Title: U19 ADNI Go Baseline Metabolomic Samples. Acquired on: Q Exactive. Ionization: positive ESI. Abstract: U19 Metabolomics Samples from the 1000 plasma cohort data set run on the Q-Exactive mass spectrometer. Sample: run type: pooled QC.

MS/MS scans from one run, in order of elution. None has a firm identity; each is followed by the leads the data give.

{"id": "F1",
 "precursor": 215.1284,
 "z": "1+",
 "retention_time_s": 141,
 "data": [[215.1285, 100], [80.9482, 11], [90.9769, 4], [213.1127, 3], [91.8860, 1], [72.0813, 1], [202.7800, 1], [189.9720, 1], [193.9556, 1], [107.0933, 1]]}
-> Small ions: 72.0813 C4H10N+.

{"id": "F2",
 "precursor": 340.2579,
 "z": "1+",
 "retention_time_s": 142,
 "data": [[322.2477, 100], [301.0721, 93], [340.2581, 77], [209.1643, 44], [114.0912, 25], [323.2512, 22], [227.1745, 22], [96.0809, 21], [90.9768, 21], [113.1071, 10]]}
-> Best ion formula, uncertain: C18H34N3O3+.
Structure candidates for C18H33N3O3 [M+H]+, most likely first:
- 48% O=C1CCCCCNC(=O)CCCCCNC(=O)CCCCCN1
- 52% other
Assigned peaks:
- 340.2581: C18H34N3O3+ precursor
- 322.2477: C18H32N3O2+ (loss of H2O)
- 227.1745: C12H23N2O2+
- 209.1643: C12H21N2O+
- 114.0912: C6H12NO+
- 113.1071: C6H13N2+
- 96.0809: C6H10N+

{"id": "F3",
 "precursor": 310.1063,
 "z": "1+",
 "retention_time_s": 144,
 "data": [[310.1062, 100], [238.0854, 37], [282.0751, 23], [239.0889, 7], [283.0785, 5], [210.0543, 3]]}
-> Best ion formula, uncertain: C18H16NO4+.
Assigned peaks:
- 310.1062: C18H16NO4+ precursor
- 282.0751: C16H12NO4+ (loss of C2H4)
- 238.0854: C15H12NO2+ (loss of C3H4O2)
- 210.0543: C13H8NO2+
